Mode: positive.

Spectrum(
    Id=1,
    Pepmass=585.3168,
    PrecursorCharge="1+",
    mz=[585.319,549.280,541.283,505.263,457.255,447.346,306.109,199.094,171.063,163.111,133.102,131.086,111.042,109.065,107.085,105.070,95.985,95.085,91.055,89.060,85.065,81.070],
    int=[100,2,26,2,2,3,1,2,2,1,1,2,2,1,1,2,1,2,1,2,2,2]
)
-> Small ions: 133.102 C10H13+, 131.086 C10H11+, 109.065 C7H9O+, 107.085 C8H11+, 105.070 C8H9+, 95.085 C7H11+, 91.055 C7H7+, 89.060 C4H9O2+, 85.065 C5H9O+, 81.070 C6H9+. Retention time: 10.8 min.

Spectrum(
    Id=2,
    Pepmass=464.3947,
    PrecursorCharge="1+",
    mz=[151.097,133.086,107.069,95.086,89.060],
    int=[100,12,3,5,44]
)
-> Small ions: 151.097 C6H15O4+, 133.086 C6H13O3+, 95.086 C7H11+, 89.060 C4H9O2+. Retention time: 11.2 min.

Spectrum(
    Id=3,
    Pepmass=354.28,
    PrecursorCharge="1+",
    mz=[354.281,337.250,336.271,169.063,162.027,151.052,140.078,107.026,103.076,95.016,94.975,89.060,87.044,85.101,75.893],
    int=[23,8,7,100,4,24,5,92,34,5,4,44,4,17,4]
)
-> Small ions: 103.076 C5H11O2+, 89.060 C4H9O2+, 85.101 C6H13+. Retention time: 11.5 min.

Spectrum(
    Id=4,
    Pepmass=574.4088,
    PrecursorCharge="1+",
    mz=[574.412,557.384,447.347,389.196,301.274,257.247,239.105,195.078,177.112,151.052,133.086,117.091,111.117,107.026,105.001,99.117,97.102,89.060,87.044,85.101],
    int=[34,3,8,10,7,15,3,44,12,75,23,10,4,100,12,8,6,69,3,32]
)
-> Small ions: 133.086 C6H13O3+, 117.091 C6H13O2+, 99.117 C7H15+, 97.102 C7H13+, 89.060 C4H9O2+, 85.101 C6H13+. Retention time: 11.3 min.

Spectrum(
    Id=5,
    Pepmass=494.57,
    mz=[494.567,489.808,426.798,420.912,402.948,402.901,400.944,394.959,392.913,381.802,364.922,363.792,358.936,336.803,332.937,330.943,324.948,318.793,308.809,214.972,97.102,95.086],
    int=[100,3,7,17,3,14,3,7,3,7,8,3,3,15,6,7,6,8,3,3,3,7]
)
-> Likely inorganic or metal-containing ion. Retention time: 13.1 min.

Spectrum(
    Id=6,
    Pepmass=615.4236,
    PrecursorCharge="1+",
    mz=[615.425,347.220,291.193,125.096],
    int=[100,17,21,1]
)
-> No confident match or formula. Retention time: 11.4 min.

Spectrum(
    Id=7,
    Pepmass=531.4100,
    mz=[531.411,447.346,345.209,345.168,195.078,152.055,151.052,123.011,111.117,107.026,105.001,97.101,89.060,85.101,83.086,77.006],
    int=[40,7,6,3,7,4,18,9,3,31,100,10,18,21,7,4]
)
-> Small ions: 97.101 C7H13+, 89.060 C4H9O2+, 85.101 C6H13+, 83.086 C6H11+. Retention time: 11.3 min.

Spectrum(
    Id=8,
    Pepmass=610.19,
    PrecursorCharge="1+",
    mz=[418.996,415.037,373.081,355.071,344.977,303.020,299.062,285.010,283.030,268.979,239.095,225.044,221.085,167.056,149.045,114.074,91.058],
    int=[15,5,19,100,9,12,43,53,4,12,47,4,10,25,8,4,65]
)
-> Likely siloxane background ion. Retention time: 12.5 min.

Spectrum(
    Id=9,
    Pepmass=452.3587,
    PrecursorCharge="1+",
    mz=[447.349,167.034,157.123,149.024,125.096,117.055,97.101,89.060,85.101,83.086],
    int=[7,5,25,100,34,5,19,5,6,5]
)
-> Small ions: 157.123 C9H17O2+, 125.096 C8H13O+, 117.055 C5H9O3+, 97.101 C7H13+, 89.060 C4H9O2+, 85.101 C6H13+, 83.086 C6H11+. Retention time: 11.2 min.

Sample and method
Study organism: Pseudonitzschia
Mass spectrometer: Q-Exactive
Study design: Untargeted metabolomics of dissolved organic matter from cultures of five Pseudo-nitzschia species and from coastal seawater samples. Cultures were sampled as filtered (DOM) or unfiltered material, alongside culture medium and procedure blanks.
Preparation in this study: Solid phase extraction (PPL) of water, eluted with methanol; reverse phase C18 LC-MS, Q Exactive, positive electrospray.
Run details: setting: coastal seawater site; material: coastal seawater dissolved organic matter; extract: unfiltered
Dataset: Pseudonitzschia Metabolomes
